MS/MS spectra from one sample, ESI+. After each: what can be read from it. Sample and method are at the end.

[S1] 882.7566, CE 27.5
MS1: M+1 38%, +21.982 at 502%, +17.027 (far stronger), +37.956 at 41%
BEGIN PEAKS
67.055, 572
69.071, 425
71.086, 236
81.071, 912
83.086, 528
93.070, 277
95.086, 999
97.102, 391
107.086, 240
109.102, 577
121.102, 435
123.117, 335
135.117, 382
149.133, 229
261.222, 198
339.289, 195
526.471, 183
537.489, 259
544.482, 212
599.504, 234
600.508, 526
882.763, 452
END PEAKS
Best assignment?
Likely formula C56H96O6 ([M+NH4]+, ion C56H100NO6+). Eluted at 19.6 min.
Peaks: 67.055 C5H7+; 69.071 C5H9+; 71.086 C5H11+; 81.071 C6H9+; 83.086 C6H11+; 93.070 C7H9+; 95.086 C7H11+; 97.102 C7H13+; 107.086 C8H11+; 109.102 C8H13+; 149.133 C11H17+; 537.489 C34H65O4+; 882.763 C56H100NO6+ (precursor)

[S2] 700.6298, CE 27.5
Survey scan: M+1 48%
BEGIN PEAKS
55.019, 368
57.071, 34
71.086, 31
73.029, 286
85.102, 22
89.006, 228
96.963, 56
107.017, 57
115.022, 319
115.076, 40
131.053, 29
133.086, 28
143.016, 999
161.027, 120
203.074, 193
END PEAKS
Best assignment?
Small ions: 73.029 C3H5O2+, 55.019 C3H3O+. No formula scored well. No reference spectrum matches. Eluted at 19.6 min.

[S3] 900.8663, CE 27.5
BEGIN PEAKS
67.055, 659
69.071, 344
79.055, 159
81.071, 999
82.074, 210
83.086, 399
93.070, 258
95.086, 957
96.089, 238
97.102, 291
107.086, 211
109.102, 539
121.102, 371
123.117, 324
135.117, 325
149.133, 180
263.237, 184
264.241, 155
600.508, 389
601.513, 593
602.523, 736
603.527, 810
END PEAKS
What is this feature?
Small ions: 149.133 C11H17+, 109.102 C8H13+, 107.086 C8H11+, 97.102 C7H13+, 95.086 C7H11+, 93.070 C7H9+, 83.086 C6H11+, 81.071 C6H9+, 79.055 C6H7+, 69.071 C5H9+, 67.055 C5H7+. No formula scored well. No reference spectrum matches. The spectrum may be mixed. Eluted at 19.6 min.

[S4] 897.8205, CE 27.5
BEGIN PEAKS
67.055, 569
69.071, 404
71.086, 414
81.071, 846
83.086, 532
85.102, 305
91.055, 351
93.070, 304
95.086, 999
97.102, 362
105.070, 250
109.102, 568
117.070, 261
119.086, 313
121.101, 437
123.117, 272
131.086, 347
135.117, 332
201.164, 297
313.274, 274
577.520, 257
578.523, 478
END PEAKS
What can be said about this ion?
Small ions: 131.086 C10H11+, 119.086 C9H11+, 117.070 C9H9+, 109.102 C8H13+, 105.070 C8H9+, 97.102 C7H13+, 95.086 C7H11+, 93.070 C7H9+, 91.055 C7H7+, 85.102 C6H13+, 83.086 C6H11+, 81.071 C6H9+, 71.086 C5H11+, 69.071 C5H9+, 67.055 C5H7+. No formula scored well. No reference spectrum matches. The spectrum may be mixed. Eluted at 19.6 min.

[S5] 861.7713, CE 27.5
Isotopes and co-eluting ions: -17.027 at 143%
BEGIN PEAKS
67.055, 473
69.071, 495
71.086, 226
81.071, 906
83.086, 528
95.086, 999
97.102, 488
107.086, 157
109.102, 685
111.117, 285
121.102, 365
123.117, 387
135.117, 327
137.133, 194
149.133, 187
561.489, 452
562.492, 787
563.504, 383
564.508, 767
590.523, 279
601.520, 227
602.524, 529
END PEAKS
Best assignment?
Best ion formula, uncertain: C54H102NO6+. Eluted at 19.7 min.

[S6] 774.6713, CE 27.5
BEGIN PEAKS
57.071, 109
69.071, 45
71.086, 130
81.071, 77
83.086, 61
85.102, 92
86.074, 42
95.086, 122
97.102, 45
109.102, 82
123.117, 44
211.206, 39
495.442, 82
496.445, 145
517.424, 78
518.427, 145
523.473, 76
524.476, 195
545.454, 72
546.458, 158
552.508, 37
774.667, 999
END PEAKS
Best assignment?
Best ion formula, uncertain: C47H90NaO6+. What was isolated is the M+1 isotope of that ion. Eluted at 19.7 min.

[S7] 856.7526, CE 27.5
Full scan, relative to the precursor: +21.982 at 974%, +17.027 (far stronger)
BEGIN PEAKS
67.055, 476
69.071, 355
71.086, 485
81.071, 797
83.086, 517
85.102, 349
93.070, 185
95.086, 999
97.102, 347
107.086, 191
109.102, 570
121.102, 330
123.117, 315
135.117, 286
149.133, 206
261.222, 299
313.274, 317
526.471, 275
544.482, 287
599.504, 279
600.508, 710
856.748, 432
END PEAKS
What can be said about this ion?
Best ion formula, uncertain: C55H99O6+. Eluted at 19.7 min.

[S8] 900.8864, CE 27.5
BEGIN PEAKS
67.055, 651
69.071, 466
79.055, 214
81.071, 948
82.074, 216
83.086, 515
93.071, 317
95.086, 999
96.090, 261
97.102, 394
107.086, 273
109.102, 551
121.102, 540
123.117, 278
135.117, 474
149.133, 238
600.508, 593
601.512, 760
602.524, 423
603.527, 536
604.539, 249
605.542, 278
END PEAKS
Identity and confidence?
Small ions: 149.133 C11H17+, 109.102 C8H13+, 107.086 C8H11+, 97.102 C7H13+, 95.086 C7H11+, 93.071 C7H9+, 83.086 C6H11+, 81.071 C6H9+, 79.055 C6H7+, 69.071 C5H9+, 67.055 C5H7+. No formula scored well. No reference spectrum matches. The spectrum may be mixed. Eluted at 19.7 min.

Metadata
Sample origin: Homo sapiens
Acquired on: Thermo Q Exactive Orbitrap
Study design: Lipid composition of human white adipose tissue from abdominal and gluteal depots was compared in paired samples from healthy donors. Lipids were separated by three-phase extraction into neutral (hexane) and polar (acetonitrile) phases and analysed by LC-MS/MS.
Clinical group: healthy
Extract: hexane phase (neutral lipids)
Material: adipose tissue
This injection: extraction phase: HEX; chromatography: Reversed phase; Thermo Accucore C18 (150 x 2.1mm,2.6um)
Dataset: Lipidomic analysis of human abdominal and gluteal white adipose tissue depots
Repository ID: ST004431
